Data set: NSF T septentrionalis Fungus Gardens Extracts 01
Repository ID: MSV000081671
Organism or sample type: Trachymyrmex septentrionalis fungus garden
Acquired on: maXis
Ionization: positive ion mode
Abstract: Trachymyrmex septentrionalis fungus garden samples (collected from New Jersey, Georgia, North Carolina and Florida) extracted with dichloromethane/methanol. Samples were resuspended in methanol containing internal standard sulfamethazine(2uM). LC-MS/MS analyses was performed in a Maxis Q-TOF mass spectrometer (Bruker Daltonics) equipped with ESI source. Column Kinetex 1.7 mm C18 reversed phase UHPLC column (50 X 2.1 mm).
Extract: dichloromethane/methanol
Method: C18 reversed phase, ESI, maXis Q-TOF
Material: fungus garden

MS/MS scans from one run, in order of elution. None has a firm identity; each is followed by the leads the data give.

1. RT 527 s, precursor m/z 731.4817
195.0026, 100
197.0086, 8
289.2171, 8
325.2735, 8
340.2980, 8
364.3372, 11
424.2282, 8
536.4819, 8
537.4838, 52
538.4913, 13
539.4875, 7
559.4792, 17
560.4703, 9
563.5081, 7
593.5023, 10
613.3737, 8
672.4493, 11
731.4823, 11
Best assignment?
Tentative composition C37H73NaO10P+.
Assigned peaks: 731.4823 = C37H73NaO10P+ (precursor); 537.4838 = C32H66NaO4+; 325.2735 = C20H37O3+; 289.2171 = C19H29O2+; 195.0026 = C3H9NaO6P+

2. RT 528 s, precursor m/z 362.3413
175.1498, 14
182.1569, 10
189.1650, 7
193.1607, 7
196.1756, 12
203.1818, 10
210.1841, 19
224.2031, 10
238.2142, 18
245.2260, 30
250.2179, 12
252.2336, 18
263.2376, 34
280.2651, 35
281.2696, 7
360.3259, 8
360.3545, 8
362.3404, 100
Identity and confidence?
Tentative composition C24H44NO+. A better scan would help confirm this.

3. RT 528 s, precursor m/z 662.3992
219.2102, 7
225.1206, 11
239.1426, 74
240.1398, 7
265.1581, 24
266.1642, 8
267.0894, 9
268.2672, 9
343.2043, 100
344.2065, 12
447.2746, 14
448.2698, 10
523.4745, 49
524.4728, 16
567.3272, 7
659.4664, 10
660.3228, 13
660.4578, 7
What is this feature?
[M+Na]+ of C33H57N3O9; best candidate, uncertain: Enniatin B, CC(C)C1OC(=O)C(C(C)C)N(C)C(=O)C(C(C)C)OC(=O)C(C(C)C)N(C)C(=O)C(C(C)C)OC(=O)C(C(C)C)N(C)C1=O. A better scan would help confirm this.
Candidates for C33H57N3O9 [M+Na]+, with the chance of each: 0.52 Enniatin B, CC(C)C1OC(=O)C(C(C)C)N(C)C(=O)C(C(C)C)OC(=O)C(C(C)C)N(C)C(=O)C(C(C)C)OC(=O)C(C(C)C)N(C)C1=O; 0.03 Verticilide B1, CCCCCC1OC(=O)C(C)N(C)C(=O)C(CCCCC)OC(=O)C(C)N(C)C(=O)C(CCCCC)OC(=O)C(C)N(C)C1=O; 0.45 other
Assigned peaks: 448.2698 = C25H38NO6+; 447.2746 = C26H39O6+; 265.1581 = C19H21O+; 239.1426 = C17H19O+; 225.1206 = C9H18N2NaO3+; 219.2102 = C16H27+

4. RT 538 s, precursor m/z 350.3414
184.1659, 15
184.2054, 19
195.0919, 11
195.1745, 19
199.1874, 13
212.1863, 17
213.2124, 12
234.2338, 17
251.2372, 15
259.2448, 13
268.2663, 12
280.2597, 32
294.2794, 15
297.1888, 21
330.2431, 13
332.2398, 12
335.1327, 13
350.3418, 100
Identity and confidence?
Tentative composition C23H44NO+. A better scan would help confirm this. Some main peaks are unassigned, so the spectrum may be mixed.

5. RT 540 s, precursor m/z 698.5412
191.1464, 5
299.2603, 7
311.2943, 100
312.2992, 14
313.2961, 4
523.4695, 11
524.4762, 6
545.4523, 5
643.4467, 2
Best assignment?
Tentatively CCCCCCCCCCCCCCCCCC(=O)OCCOCCOCCOCCOCCOCCOCCOCCOCCO or a related isomer (C36H72O11, [M+NH4]+).
Candidates for C36H72O11 [M+NH4]+, with the chance of each: 0.53 CCCCCCCCCCCCCCCCCC(=O)OCCOCCOCCOCCOCCOCCOCCOCCOCCO; 0.47 other
Assigned peaks: 523.4695 = C33H63O4+; 311.2943 = C20H39O2+

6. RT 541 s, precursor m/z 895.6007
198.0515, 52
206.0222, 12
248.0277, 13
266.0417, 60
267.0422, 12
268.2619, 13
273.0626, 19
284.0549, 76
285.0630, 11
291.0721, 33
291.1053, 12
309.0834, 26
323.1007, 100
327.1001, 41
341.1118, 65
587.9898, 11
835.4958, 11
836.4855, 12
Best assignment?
Tentative composition C45H88N2O13P+. Another ion of the same compound would help confirm this.
Assigned peaks: 323.1007 = C11H20N2O7P+; 291.0721 = C11H15O9+; 285.0630 = C11H14N2O5P+; 284.0549 = C15H10NO5+; 273.0626 = C10H14N2O5P+; 266.0417 = C8H13NO7P+; 248.0277 = C7H8N2O8+•; 198.0515 = C5H13NO5P+

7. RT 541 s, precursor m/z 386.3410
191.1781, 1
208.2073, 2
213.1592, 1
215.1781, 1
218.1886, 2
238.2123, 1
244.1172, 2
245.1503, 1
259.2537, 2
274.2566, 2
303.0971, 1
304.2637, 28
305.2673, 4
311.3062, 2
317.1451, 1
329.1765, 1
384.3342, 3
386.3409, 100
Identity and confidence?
Tentative composition C26H44NO+.
Assigned peaks: 386.3409 = C26H44NO+ (precursor); 304.2637 = C20H34NO+ (loss of C6H10)

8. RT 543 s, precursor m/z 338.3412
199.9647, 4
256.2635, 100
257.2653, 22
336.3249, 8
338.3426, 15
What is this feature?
Likely N-cyclohexylhexadecanamide, CCCCCCCCCCCCCCCC(=O)NC1CCCCC1 or a close isomer (C22H43NO, [M+H]+).
Candidates for C22H43NO [M+H]+, with the chance of each: 0.74 N-cyclohexylhexadecanamide, CCCCCCCCCCCCCCCC(=O)NC1CCCCC1; 0.26 other
Assigned peaks: 338.3426 = C22H44NO+ (precursor); 256.2635 = C16H34NO+ (loss of C6H10)

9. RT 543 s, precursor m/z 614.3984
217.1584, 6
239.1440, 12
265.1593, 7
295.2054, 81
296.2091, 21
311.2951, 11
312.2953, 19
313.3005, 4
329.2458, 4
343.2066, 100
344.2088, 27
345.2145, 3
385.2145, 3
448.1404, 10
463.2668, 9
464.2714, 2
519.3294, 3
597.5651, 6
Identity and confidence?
C43H52NO2+; most likely C43H48O2 as [M+NH4]+. No structure assigned.
Assigned peaks: 343.2066 = C25H27O+; 311.2951 = C20H39O2+; 295.2054 = C21H27O+; 265.1593 = C19H21O+; 217.1584 = C15H21O+

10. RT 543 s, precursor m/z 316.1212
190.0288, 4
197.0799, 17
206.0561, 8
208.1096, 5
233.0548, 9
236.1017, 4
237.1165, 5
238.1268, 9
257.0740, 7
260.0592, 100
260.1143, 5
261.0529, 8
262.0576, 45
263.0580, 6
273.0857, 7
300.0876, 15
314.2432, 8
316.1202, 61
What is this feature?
[M+H]+ of C17H18ClN3O, probably Bumetrizole, Cc1cc(-n2nc3ccc(Cl)cc3n2)c(O)c(C(C)(C)C)c1. A better scan would help confirm this.
Candidates for C17H18ClN3O [M+H]+, with the chance of each: 0.81 Bumetrizole, Cc1cc(-n2nc3ccc(Cl)cc3n2)c(O)c(C(C)(C)C)c1; 0.19 other
Assigned peaks: 316.1202 = C17H19ClN3O+ (precursor); 260.0592 = C13H11ClN3O+ from *c1cc(C)cc(-n2nc3ccc(Cl)cc3n2)c1O

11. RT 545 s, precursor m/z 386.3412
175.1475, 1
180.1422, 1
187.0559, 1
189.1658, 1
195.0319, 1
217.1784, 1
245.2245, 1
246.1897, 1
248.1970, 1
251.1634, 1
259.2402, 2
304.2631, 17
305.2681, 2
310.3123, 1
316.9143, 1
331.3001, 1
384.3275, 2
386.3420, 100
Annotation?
Tentative composition C26H44NO+. A better scan would help confirm this.
Assigned peaks: 386.3420 = C26H44NO+ (precursor); 331.3001 = C23H39O+ (loss of C3H5N); 304.2631 = C20H34NO+ (loss of C6H10); 175.1475 = C13H19+

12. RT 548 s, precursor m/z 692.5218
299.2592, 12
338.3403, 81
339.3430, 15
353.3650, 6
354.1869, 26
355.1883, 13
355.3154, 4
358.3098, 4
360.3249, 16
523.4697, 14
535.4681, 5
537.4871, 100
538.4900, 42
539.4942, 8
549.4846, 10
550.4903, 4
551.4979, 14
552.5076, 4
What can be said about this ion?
C37H75NO8P+; most likely C37H74NO8P as [M+H]+. No structure assigned.
Candidates for C37H74NO8P [M+H]+, with the chance of each: 0.14 CCCCCCCCCCCCCCCC(=O)OCC(COP(=O)(O)OCCNC)OC(=O)CCCCCCCCCCCCCC; 0.09 CCCCCCCCCCCCCCCC(=O)OC(COC(=O)CCCCCCCCCCCCCC)COP(=O)(O)OCCNC; 0.77 other
Assigned peaks: 549.4846 = C35H65O4+; 537.4871 = C34H65O4+; 523.4697 = C33H63O4+; 360.3249 = C24H42NO+; 358.3098 = C24H40NO+; 355.1883 = C15H32O7P+; 338.3403 = C22H44NO+; 299.2592 = C18H35O3+

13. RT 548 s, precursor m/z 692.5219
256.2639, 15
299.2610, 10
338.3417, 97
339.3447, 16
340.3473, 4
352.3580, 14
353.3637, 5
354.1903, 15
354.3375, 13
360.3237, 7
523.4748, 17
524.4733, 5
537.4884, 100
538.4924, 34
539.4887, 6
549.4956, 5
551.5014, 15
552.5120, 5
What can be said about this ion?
C37H75NO8P+; most likely C37H74NO8P as [M+H]+. No structure assigned. Likely class: Glycerophospholipids.
Candidates for C37H74NO8P [M+H]+, with the chance of each: 0.14 CCCCCCCCCCCCCCCC(=O)OCC(COP(=O)(O)OCCNC)OC(=O)CCCCCCCCCCCCCC; 0.09 CCCCCCCCCCCCCCCC(=O)OC(COC(=O)CCCCCCCCCCCCCC)COP(=O)(O)OCCNC; 0.77 other
Assigned peaks: 551.5014 = C35H67O4+; 537.4884 = C34H65O4+; 523.4748 = C36H61NO+•; 354.3375 = C22H44NO2+; 352.3580 = C23H46NO+; 338.3417 = C22H44NO+; 299.2610 = C21H33N+•; 256.2639 = C16H34NO+

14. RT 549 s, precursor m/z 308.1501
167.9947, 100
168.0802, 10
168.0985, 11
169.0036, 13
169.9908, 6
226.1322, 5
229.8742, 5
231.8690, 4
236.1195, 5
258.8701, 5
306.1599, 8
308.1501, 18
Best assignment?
Tentative composition C17H26NS2+. A better scan would help confirm this.

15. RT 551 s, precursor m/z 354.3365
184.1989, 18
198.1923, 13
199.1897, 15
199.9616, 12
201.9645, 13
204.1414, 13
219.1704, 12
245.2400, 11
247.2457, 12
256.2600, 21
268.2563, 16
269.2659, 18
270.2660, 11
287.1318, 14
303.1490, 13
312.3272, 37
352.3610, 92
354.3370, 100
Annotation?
Tentative composition C22H44NO2+. Some main peaks are unassigned, so the spectrum may be mixed.
